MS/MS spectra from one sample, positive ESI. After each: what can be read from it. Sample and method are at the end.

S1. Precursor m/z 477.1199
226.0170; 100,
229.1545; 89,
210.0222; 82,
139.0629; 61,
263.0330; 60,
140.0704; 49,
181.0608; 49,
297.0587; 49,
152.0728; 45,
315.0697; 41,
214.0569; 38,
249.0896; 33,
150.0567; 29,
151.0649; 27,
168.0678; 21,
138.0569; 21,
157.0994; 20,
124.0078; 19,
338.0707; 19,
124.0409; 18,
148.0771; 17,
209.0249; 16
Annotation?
Low-mass fragments fit 140.0704 C7H10NO2+. RT = 95 s

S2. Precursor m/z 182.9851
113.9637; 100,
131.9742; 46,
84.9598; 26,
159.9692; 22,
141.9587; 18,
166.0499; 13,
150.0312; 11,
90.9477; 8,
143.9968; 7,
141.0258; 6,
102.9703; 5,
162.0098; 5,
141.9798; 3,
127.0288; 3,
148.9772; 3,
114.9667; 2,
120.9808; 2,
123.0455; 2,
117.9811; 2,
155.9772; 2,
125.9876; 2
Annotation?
Likely inorganic or metal-containing ion. RT = 96 s

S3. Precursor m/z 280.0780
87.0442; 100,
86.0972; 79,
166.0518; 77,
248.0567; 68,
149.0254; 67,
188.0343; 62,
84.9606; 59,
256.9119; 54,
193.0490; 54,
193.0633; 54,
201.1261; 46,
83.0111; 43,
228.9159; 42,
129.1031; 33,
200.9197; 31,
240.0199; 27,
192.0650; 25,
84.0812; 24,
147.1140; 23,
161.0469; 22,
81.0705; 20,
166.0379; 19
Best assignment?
Low-mass fragments fit 87.0442 C4H7O2+, 84.0812 C5H10N+, 81.0705 C6H9+. Commonly read as 84.0812 (lysine or pipecolate immonium), though other structures fit. RT = 96 s

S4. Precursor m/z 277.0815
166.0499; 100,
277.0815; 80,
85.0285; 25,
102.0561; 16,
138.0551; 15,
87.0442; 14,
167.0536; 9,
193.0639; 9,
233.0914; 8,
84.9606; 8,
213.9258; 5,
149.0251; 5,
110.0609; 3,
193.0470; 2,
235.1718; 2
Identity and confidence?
Candidate ion formulas, none certain: C13H13N2O5+ (score 0.31, explains 48%). Low-mass fragments fit 138.0551 C7H8NO2+, 87.0442 C4H7O2+, 85.0285 C4H5O2+. RT = 97 s

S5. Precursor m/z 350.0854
350.0847; 100 C14H17NNaO8+ (precursor),
188.0317; 12 C8H7NNaO3+,
129.1386; 9,
185.0420; 7 C6H10NaO5+,
112.1121; 6 C7H14N+,
204.1021; 6 C12H14NO2+,
275.1748; 4,
147.0439; 3 C9H7O2+,
84.0810; 2 C5H10N+,
155.1180; 2,
100.0767; 2 C5H10NO+,
98.0965; 2 C6H12N+,
169.1336; 2,
189.0375; 1,
205.1086; 1,
170.0233; 1,
276.1818; 1,
171.1515; 1,
90.9772; 1,
166.0511; 1,
138.0551; 1 C7H8NO2+
Annotation?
Best ion formula, uncertain: C14H17NNaO8+. RT = 97 s.
Structure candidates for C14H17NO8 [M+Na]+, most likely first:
  HBOA + O-Hex, O=C1Nc2ccccc2OC1OC1OC(CO)C(O)C(O)C1O (0.19)
  O=C1Oc2ccccc2NC1OC1OC(CO)C(O)C(O)C1O (0.06)
  other (0.75)

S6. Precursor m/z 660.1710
145.0608; 100 C5H9N2O3+,
264.0323; 30 C12H10NO4S+,
147.0441; 21 C9H7O2+,
211.0714; 14 C9H11N2O4+,
148.0474; 12,
195.0113; 12 C9H7O3S+,
660.1728; 11 C26H34N3O15S+ (precursor),
199.0709; 9 C8H11N2O4+,
236.0373; 8 C11H10NO3S+,
207.0113; 6 C10H7O3S+,
146.0647; 6,
393.0747; 6 C17H17N2O7S+,
194.0266; 5 C9H8NO2S+,
585.1382; 5 C24H29N2O13S+ loss of C2H5NO2,
130.0514; 5,
204.1045; 4 C9H18NO2S+,
265.0356; 4,
274.1042; 4 C10H16N3O6+,
350.0919; 4,
112.1132; 4,
205.1083; 4,
149.0517; 3
Identity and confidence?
Likely formula C26H33N3O15S ([M+H]+, ion C26H34N3O15S+). Likely class: Carboxylic acids and derivatives. This scan alone may not settle the call. RT = 98 s

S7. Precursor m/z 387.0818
163.0389; 100 C9H7O3+,
166.0498; 88 C8H8NO3+,
238.0708; 61,
138.0547; 42 C7H8NO2+,
182.0809; 26,
327.0667; 19,
86.0966; 17,
299.0659; 16 C15H11N2O5+ loss of C3H4O3,
140.0344; 14 C6H6NO3+,
110.0599; 14 C6H8NO+,
271.0749; 13,
178.0519; 10,
239.0779; 10,
122.0250; 9,
220.0634; 9,
164.0442; 8,
234.0424; 7,
206.0469; 7,
150.0562; 6,
225.1114; 5,
168.0300; 5 C7H6NO4+,
167.0554; 4
Identity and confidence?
Best ion formula, uncertain: C18H15N2O8+. Another ion of the same compound would help confirm this. RT = 99 s

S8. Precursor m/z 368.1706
368.1703; 100 C18H26NO7+ (precursor),
130.0863; 54 C6H12NO2+,
140.0706; 52 C7H10NO2+,
139.0629; 38 C7H9NO2+•,
274.1282; 36 C12H20NO6+ loss of C6H6O,
157.0133; 35 C6H5O5+,
128.0706; 23 C6H10NO2+,
256.1178; 22 C12H18NO5+,
159.1016; 22 C8H15O3+,
175.0238; 22 C6H7O6+,
163.0391; 18 C9H7O3+,
127.0391; 18 C6H7O3+,
177.0548; 13 C10H9O3+,
196.0602; 12 C9H10NO4+,
123.0441; 10 C7H7O2+,
109.0297; 10,
110.0612; 10,
145.0284; 9 C9H5O2+,
187.0605; 9 C8H11O5+,
178.0526; 9,
85.0294; 8 C4H5O2+,
97.0295; 7
Identity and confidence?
Best ion formula, uncertain: C18H26NO7+. This scan alone may not settle the call. RT = 100 s

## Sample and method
Organism or sample type: Zea mays
Acquired on: Q-Exactive
Preparation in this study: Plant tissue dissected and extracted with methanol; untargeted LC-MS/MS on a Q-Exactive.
Treatment: untreated control
Material: corn plant tissue
Extract: methanol
Project: Corn-Bacillus Interaction V
